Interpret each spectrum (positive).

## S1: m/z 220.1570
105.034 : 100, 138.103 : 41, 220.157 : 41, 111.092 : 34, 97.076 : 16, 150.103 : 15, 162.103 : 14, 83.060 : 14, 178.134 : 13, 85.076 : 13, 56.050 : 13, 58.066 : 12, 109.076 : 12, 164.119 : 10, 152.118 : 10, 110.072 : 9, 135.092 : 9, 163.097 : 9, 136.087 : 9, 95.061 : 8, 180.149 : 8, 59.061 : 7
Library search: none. No confident formula. Small ions: 162.103 C9H12N3+, 152.118 C8H14N3+, 150.103 C8H12N3+, 136.087 C7H10N3+, 135.092 C8H11N2+, 111.092 C6H11N2+, 109.076 C6H9N2+, 97.076 C5H9N2+, 95.061 C5H7N2+, 85.076 C4H9N2+, 83.060 C4H7N2+, 59.061 C2H7N2+, 58.066 C3H8N+, 56.050 C3H6N+. Eluted at 4 s.

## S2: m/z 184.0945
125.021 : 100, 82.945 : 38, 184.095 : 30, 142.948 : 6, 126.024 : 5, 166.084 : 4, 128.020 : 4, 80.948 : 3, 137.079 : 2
[M+Na]+ of C7H15NO3; probably Carnitine, C[N+](C)(C)CC(O)CC(=O)O or a near isomer. Eluted at 17 s.
Peak formulas, by exact mass: m/z 184.095 precursor; m/z 166.084 C7H13NNaO2+ (loss of H2O); m/z 125.021 C4H6NaO3+ (loss of C3H9N)
Possible structures (probability): Carnitine, C[N+](C)(C)CC(O)CC(=O)O as [M+Na]+, p=0.50; C[N+](C)(C)C(CO)CC(=O)[O-] as [M+Na]+ (in silico), p=0.04; homoserine betaine, C[N+](C)(C)C(CCO)C(=O)[O-] as [M+Na]+, p=0.04; not listed, p=0.42

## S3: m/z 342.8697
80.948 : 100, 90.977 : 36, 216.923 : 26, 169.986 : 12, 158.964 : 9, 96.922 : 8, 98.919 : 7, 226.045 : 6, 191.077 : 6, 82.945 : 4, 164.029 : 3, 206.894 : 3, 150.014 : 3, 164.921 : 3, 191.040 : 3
Reads as inorganic or metal-containing ion. Eluted at 18 s.

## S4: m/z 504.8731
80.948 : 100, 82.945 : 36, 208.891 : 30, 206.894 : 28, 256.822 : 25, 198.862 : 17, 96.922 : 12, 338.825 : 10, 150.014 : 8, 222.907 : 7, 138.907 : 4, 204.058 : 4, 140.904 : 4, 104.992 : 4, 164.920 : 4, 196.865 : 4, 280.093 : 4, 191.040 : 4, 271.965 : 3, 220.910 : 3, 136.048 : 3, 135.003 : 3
Reads as inorganic or metal-containing ion. Eluted at 18 s.

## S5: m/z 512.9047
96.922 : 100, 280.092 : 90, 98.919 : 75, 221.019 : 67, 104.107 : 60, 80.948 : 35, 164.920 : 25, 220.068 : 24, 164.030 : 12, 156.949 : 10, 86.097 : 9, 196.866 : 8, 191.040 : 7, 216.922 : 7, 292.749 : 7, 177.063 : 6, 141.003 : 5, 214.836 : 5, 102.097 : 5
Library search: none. No confident formula. Small ions: 104.107 C5H14NO+, 86.097 C5H12N+. Eluted at 18 s.

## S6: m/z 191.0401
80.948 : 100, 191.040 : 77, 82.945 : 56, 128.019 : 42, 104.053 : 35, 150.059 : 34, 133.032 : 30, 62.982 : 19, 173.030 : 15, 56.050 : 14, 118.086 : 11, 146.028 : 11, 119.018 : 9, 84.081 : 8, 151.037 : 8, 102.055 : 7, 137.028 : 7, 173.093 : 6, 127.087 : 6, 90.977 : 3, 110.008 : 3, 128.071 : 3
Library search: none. No confident formula. Neutral losses: H2O to 173.030. Eluted at 18 s.

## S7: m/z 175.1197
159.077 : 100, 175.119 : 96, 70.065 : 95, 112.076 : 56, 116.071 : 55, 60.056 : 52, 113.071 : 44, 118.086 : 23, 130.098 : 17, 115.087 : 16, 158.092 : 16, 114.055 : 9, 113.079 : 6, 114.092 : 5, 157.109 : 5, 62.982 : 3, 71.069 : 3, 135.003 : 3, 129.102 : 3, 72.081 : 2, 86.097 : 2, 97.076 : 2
C6H14N4O2, seen as [M+H]+; assigned to Arginine, NC(N)=NCCCC(N)C(=O)O. Likely class: Carboxylic acids and derivatives. Eluted at 19 s.
Peak formulas, by exact mass: m/z 175.119 precursor; m/z 158.092 C6H12N3O2+ (loss of NH3); m/z 157.109 C6H13N4O+ (loss of H2O); m/z 130.098 C5H12N3O+ (loss of CH3NO); m/z 118.086 C5H12NO2+ from *CCCC(N)C(=O)O; m/z 116.071 C5H10NO2+ from *CCCC(N)C(=O)O; m/z 115.087 C5H11N2O+ (loss of CH4N2O); m/z 114.055 C5H8NO2+ (loss of CH7N3); m/z 113.071 C5H9N2O+ (loss of CH6N2O); m/z 70.065 C4H8N+ (loss of C2H7N3O2)
Possible structures for C6H14N4O2 [M+H]+ (probability): Arginine, NC(N)=NCCCC(N)C(=O)O, p=0.91; not listed, p=0.09

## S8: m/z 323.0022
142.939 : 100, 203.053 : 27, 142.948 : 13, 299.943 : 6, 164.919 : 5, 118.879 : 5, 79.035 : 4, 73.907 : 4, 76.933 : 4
Reads as inorganic or metal-containing ion. Eluted at 20 s.

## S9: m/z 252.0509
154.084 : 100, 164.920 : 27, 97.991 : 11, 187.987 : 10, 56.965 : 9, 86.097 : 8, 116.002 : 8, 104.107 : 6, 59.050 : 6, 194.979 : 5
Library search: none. Ranked ion formulas (unconfirmed): C6H15NNaO6S+, score 0.15. Eluted at 23 s.

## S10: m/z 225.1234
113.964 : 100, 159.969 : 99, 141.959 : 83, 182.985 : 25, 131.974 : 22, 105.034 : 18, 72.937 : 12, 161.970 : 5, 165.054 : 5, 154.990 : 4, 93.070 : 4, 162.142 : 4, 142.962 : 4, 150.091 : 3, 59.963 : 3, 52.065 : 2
The ion is C11H17N2O3+. A better scan would help confirm this. Much of the strong signal is not assigned to this ion. Eluted at 86 s.

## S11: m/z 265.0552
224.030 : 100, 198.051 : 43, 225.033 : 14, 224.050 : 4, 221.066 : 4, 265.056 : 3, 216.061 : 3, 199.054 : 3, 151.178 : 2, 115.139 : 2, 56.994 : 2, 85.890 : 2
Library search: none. Ranked ion formulas (unconfirmed): C13H14ClN2S+, score 0.31. Eluted at 89 s.

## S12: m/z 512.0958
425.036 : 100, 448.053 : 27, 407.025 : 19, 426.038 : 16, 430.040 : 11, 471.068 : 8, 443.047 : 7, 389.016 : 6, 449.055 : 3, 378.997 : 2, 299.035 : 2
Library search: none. Ranked ion formulas (unconfirmed): C21H23NO12P+, score 0.15. Eluted at 123 s.

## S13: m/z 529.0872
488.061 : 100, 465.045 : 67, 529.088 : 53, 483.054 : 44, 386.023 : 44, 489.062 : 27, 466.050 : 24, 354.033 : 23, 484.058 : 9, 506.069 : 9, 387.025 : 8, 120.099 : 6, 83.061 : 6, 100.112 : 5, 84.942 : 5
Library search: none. No confident formula. Small ions: 100.112 C6H14N+, 83.061 C4H7N2+. Eluted at 201 s.

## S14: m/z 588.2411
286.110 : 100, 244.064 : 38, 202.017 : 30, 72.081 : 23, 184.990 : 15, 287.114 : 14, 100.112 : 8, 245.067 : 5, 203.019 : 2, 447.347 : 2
[2M+NH4]+ of C13H19NO4S; probably probenecid, CCCN(CCC)S(=O)(=O)c1ccc(C(=O)O)cc1 or a near isomer. Likely class: Benzene and substituted derivatives. Another ion of the same compound would help confirm this. Eluted at 262 s.
Peak formulas, by exact mass: m/z 286.110 C13H20NO4S+; m/z 244.064 C10H14NO4S+; m/z 202.017 C7H8NO4S+; m/z 184.990 C7H5O4S+; m/z 100.112 C6H14N+; m/z 72.081 C4H10N+

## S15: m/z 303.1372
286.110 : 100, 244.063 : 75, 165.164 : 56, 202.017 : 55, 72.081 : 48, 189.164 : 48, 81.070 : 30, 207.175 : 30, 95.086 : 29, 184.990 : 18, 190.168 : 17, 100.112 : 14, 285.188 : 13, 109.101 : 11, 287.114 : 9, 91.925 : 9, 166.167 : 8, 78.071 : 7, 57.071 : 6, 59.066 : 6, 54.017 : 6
[M+NH4]+ of C13H19NO4S; probably probenecid, CCCN(CCC)S(=O)(=O)c1ccc(C(=O)O)cc1 or a near isomer. Likely class: Benzene and substituted derivatives. Eluted at 263 s.
Peak formulas, by exact mass: m/z 286.110 C13H20NO4S+ (loss of NH3); m/z 244.063 C10H14NO4S+ (loss of C3H9N); m/z 202.017 C7H8NO4S+ (loss of C6H15N); m/z 165.164 C12H21+ (loss of CH2N2O4S); m/z 109.101 C8H13+ (loss of C5H10N2O4S); m/z 100.112 C6H14N+; m/z 95.086 C7H11+; m/z 81.070 C6H9+; m/z 72.081 C4H10N+; m/z 57.071 C4H9+
Possible structures for C13H19NO4S [M+NH4]+ (probability): probenecid, CCCN(CCC)S(=O)(=O)c1ccc(C(=O)O)cc1, p=0.45; not listed, p=0.55

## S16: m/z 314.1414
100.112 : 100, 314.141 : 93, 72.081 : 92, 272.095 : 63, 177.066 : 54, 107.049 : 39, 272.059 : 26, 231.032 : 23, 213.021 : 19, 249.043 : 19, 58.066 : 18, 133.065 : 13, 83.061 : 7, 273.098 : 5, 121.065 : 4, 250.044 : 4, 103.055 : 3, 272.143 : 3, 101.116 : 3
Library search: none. Ranked ion formulas (unconfirmed): C18H21ClN3+, score 0.70. Top candidate: [M+H]+ of C18H20ClN3. If C18H21ClN3+: fragments: 272.095 C15H15ClN3+, 213.021 C12H6ClN2+, 100.112 C6H14N+, 83.061 C4H7N2+, 72.081 C4H10N+, 58.066 C3H8N+. Neutral losses: C3H6 to 272.095. Eluted at 265 s.

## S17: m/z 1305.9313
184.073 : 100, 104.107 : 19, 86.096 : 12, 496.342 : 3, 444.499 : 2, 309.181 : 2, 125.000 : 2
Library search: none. No confident formula. Small ions: 104.107 C5H14NO+, 86.096 C5H12N+. Eluted at 308 s.

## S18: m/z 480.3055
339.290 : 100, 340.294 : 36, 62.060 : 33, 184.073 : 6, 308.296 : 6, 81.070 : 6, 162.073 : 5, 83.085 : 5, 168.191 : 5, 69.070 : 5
Ion formula probably C23H47NO7P+. A better scan would help confirm this. Eluted at 309 s.
Peak formulas, by exact mass: m/z 339.290 C21H39O3+ (loss of C2H8NO4P); m/z 308.296 C20H38NO+ (loss of C3H9O6P); m/z 184.073 C5H15NO4P+; m/z 83.085 C6H11+; m/z 81.070 C6H9+; m/z 69.070 C5H9+; m/z 62.060 C2H8NO+

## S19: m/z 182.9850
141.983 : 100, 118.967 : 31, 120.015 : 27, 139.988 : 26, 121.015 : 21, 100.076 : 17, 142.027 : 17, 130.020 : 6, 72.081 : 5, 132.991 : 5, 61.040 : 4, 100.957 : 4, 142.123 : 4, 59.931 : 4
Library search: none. No confident formula. Eluted at 319 s.

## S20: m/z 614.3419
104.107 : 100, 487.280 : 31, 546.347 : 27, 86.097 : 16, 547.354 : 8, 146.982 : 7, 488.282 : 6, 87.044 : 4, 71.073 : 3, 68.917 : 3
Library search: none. No confident formula. Small ions: 104.107 C5H14NO+, 86.097 C5H12N+. Eluted at 323 s.

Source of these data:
Source: Rattus norvegicus
MS platform: Q Exactive
Preparation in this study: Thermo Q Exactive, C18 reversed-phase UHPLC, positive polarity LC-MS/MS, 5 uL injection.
This injection: material: plasma; method: C18 RP-UHPLC, Q Exactive, positive mode
